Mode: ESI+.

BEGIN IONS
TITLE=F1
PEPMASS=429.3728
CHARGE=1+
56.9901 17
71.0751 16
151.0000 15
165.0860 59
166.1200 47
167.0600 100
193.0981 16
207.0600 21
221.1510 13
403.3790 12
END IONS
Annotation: Ion formula probably C29H49O2+. A better scan would help confirm this. Some main peaks are unassigned, so the spectrum may be mixed. Eluted at 1360 s.

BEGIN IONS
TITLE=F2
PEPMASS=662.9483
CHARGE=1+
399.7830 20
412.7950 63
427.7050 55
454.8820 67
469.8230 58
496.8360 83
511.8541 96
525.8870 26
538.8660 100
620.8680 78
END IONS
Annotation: Reads as inorganic or metal-containing ion. Eluted at 1360 s.

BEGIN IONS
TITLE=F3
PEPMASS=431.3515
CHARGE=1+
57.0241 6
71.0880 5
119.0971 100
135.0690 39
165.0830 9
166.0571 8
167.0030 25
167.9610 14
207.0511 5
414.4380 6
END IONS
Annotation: Ion formula probably C28H47O3+. A better scan would help confirm this. Some main peaks are unassigned, so the spectrum may be mixed. Eluted at 1360 s.

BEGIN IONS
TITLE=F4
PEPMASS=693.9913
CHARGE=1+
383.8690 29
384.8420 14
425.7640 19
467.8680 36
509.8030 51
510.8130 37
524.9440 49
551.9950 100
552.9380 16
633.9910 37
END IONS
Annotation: Reads as inorganic or metal-containing ion. Eluted at 1360 s.

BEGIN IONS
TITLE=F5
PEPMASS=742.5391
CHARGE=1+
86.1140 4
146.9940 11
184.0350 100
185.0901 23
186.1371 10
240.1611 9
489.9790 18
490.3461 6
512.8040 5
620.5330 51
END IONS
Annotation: Ion formula probably C41H77NO8P+. A better scan would help confirm this. Eluted at 1360 s.

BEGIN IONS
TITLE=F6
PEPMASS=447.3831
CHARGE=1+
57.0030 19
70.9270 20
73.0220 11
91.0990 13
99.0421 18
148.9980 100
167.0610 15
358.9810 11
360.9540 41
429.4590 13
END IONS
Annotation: Ion formula probably C29H51O3+. Another ion of the same compound would help confirm this. Some main peaks are unassigned, so the spectrum may be mixed. Eluted at 1361 s.

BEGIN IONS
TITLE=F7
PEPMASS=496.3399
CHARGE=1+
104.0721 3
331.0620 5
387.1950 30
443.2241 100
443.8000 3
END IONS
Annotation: Ion formula probably C24H51NO7P+. Some main peaks are unassigned, so the spectrum may be mixed. Eluted at 1361 s.

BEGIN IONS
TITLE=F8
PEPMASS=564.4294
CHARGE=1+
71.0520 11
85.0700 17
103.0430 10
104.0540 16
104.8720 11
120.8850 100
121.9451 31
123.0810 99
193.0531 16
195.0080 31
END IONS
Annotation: The ion is C30H62NO6S+. A better scan would help confirm this. Some main peaks are unassigned, so the spectrum may be mixed. Eluted at 1361 s.

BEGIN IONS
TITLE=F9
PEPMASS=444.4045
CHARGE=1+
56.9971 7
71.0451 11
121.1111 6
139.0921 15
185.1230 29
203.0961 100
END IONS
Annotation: Ion formula probably C26H54NO4+. A better scan would help confirm this. Eluted at 1361 s.

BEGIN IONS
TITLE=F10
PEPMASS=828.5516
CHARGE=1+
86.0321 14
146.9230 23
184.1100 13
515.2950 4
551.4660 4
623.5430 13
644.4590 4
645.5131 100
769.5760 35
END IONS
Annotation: C46H80NNaO8P+; most likely C46H80NO8P as [M+Na]+. No structure assigned. Class: Glycerophospholipids. A better scan would help confirm this. Eluted at 1361 s.

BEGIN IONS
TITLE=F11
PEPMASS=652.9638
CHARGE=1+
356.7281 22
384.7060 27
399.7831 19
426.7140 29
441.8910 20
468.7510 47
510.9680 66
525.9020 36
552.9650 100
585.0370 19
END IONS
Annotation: Reads as inorganic or metal-containing ion. Eluted at 1361 s.

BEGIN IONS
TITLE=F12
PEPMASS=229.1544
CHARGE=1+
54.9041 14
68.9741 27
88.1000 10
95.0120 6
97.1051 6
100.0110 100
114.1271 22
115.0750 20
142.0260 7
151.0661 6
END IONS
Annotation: Ion formula probably C11H21N2O3+. A better scan would help confirm this. Some main peaks are unassigned, so the spectrum may be mixed. Eluted at 1361 s.

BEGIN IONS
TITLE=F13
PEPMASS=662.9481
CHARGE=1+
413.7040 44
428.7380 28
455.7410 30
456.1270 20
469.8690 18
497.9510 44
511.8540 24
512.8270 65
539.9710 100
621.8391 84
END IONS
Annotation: Reads as inorganic or metal-containing ion. Eluted at 1361 s.

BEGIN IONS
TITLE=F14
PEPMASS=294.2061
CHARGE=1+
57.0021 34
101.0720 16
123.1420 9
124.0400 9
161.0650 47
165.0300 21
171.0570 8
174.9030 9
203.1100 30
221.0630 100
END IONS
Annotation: Ion formula probably C17H28NO3+. Some main peaks are unassigned, so the spectrum may be mixed. Eluted at 1361 s.

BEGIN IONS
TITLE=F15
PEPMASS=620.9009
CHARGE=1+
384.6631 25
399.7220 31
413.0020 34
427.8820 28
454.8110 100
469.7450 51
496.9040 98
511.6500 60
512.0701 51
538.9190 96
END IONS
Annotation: Reads as inorganic or metal-containing ion. Eluted at 1361 s.

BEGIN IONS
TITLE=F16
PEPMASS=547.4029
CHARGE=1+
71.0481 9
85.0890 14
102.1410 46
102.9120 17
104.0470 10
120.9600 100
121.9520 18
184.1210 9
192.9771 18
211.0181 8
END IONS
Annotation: Ion formula probably C30H59O6S+. A better scan would help confirm this. Some main peaks are unassigned, so the spectrum may be mixed. Eluted at 1362 s.

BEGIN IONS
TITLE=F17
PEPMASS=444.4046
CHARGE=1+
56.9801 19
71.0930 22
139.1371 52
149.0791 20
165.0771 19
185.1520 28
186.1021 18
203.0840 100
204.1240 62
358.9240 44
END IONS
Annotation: Ion formula probably C26H54NO4+. Some main peaks are unassigned, so the spectrum may be mixed. Eluted at 1362 s.

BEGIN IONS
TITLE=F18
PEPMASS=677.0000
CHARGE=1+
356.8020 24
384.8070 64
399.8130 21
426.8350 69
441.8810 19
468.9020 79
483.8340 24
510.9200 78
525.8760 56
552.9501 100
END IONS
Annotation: Reads as inorganic or metal-containing ion. Eluted at 1362 s.

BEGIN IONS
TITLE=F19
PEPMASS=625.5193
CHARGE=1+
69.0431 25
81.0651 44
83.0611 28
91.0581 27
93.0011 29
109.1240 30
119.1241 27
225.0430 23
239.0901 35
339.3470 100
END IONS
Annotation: The ion is C41H69O4+. A better scan would help confirm this. Some main peaks are unassigned, so the spectrum may be mixed. Eluted at 1362 s.

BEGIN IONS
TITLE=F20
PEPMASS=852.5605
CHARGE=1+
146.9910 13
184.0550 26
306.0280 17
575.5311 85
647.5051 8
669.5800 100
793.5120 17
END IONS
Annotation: Ion formula probably C48H79NNaO10+. Another ion of the same compound would help confirm this. Eluted at 1362 s.

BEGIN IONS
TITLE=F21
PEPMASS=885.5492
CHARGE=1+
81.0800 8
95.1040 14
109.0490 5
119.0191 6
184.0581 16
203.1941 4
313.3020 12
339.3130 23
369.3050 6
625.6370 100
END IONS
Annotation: The ion is C47H82O13P+. A better scan would help confirm this. Some main peaks are unassigned, so the spectrum may be mixed. Eluted at 1363 s.

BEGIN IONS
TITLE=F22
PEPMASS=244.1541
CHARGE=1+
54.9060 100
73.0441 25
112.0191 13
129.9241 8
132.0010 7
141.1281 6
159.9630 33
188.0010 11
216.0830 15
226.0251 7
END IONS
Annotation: Ion formula probably C12H22NO4+. Some main peaks are unassigned, so the spectrum may be mixed. Eluted at 1363 s.

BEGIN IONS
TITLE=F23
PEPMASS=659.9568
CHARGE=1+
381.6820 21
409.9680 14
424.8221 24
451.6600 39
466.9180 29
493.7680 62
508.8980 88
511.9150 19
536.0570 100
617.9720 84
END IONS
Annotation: Reads as inorganic or metal-containing ion. Eluted at 1363 s.

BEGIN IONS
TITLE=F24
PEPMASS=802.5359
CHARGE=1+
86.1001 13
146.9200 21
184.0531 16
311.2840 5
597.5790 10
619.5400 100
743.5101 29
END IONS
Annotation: C44H78NNaO8P+; most likely C44H78NO8P as [M+Na]+. No structure assigned. Class: Glycerophospholipids. A better scan would help confirm this. Eluted at 1363 s.

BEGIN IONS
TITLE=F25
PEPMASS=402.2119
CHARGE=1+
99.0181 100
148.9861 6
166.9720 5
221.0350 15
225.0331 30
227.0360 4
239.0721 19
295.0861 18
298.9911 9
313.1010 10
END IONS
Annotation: Ion formula probably C19H32NO8+. A better scan would help confirm this. Some main peaks are unassigned, so the spectrum may be mixed. Eluted at 1363 s.

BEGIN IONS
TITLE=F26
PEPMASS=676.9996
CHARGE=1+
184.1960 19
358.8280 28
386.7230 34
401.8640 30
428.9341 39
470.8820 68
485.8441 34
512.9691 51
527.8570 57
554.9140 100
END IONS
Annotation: Reads as inorganic or metal-containing ion. Eluted at 1364 s.

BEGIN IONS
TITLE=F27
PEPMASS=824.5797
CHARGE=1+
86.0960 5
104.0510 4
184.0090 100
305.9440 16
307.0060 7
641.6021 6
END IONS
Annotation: Ion formula probably C46H83NO9P+. A better scan would help confirm this. Eluted at 1364 s.

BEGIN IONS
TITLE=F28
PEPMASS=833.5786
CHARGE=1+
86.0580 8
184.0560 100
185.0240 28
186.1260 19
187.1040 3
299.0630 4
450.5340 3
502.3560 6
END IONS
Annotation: Ion formula probably C47H82N2O8P+. Another ion of the same compound would help confirm this. Eluted at 1364 s.

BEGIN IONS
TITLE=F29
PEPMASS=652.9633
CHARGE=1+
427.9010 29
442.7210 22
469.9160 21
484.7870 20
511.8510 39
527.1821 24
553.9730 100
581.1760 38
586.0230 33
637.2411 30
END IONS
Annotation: Reads as inorganic or metal-containing ion. Eluted at 1364 s.

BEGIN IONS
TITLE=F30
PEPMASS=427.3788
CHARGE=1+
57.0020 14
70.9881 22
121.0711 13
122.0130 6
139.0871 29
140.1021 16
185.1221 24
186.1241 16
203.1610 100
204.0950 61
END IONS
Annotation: The ion is C26H51O4+. A better scan would help confirm this. Some main peaks are unassigned, so the spectrum may be mixed. Eluted at 1364 s.

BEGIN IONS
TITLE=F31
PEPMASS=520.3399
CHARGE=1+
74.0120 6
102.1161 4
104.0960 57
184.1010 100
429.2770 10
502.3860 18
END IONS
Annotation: The ion is C26H51NO7P+. Class: Glycerophospholipids. A better scan would help confirm this. Eluted at 1364 s.

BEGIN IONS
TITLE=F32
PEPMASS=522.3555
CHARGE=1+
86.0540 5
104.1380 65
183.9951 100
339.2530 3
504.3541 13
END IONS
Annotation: Ion formula probably C26H53NO7P+. Eluted at 1364 s.

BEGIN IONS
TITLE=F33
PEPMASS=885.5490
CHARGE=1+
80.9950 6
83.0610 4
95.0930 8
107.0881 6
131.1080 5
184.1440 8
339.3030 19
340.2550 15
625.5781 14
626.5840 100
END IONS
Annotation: C47H82O13P+; most likely C47H81O13P as [M+H]+. No structure assigned. Class: Glycerophospholipids. A better scan would help confirm this. Eluted at 1365 s.

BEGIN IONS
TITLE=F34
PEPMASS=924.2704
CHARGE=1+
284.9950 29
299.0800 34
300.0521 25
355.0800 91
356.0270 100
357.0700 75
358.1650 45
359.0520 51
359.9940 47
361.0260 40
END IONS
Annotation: Reads as siloxane background ion. A better scan would help confirm this. Eluted at 1365 s.

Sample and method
Organism: Homo sapiens
Mass spectrometer: Orbitrap Eclipse
Material: plasma (NIST SRM 1950 reference material)
Method: MS/MS in quadrupole linear ion trap
Study: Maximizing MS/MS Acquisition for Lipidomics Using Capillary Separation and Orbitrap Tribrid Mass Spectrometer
